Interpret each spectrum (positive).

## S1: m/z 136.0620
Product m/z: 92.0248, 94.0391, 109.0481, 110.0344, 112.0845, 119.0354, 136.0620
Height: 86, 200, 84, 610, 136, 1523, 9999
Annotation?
Composition C5H6N5+; not identified further. Class: Imidazopyrimidines. This scan alone may not settle the call. Estimated probability 0.98. Retention 33 s.
Peak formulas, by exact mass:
m/z 92.0248 C4H2N3+ loss of CH4N2
m/z 94.0391 C4H4N3+ loss of CH2N2
m/z 119.0354 C5H3N4+ loss of NH3
m/z 136.0620 C5H6N5+ precursor

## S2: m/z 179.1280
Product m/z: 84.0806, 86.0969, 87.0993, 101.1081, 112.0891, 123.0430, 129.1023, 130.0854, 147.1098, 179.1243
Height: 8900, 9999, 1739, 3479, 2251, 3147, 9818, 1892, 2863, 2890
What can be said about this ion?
Small ions: 101.1081 C5H13N2+, 86.0969 C5H12N+, 84.0806 C5H10N+. Formula: undetermined. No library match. Retention 56 s.

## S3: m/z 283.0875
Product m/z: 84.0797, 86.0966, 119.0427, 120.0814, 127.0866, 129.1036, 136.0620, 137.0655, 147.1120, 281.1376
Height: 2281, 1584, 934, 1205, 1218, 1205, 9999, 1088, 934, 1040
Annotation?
Small ions: 120.0814 C8H10N+, 86.0966 C5H12N+. Formula: undetermined. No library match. Retention 109 s.

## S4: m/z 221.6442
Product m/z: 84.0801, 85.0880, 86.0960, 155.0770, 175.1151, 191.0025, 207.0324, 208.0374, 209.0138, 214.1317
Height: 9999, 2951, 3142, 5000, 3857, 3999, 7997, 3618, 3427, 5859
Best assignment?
Formula: undetermined. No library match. Retention 112 s.

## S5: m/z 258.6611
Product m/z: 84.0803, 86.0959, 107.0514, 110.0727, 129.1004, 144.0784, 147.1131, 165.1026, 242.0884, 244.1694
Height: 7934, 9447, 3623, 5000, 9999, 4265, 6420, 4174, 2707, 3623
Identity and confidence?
Formula: undetermined. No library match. Retention 117 s.

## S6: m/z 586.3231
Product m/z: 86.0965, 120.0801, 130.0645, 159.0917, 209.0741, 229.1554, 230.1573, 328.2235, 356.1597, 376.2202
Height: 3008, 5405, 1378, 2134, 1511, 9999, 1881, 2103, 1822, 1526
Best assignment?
Small ions: 159.0917 C10H11N2+, 86.0965 C5H12N+. Formula: undetermined. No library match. Retention 182 s.

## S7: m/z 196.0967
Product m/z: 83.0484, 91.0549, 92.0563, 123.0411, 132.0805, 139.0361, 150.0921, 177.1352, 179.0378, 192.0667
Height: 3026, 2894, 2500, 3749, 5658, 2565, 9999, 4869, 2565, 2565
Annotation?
Composition C10H14NO3+; not identified further. Retention 183 s.

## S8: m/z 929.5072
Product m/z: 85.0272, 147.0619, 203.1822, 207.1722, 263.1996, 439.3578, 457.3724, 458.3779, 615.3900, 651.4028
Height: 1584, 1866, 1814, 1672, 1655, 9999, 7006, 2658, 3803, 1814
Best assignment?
Formula: undetermined. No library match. Retention 187 s.

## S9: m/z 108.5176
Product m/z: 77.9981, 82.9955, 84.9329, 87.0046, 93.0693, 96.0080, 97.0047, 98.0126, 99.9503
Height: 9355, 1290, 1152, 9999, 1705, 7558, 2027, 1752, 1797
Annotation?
Formula: undetermined. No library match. Retention 429 s.

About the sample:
Source: Eggerthella lenta
MS platform: maXis
Study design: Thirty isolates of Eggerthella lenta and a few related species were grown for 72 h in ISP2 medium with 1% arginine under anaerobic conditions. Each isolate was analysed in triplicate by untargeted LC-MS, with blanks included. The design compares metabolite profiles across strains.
Preparation in this study: Anaerobic culture 72 h at 37 C in ISP2 with 1% arginine; untargeted LC-MS on a maXis QTOF.
Run details: method: maXis; setting: anaerobic, 37 C; time: 72 h; medium: ISP2 with 1% arginine; strain: 1356FAA
Title: UCSF E lenta cultures of 30 isolates
Tags: culture
MassIVE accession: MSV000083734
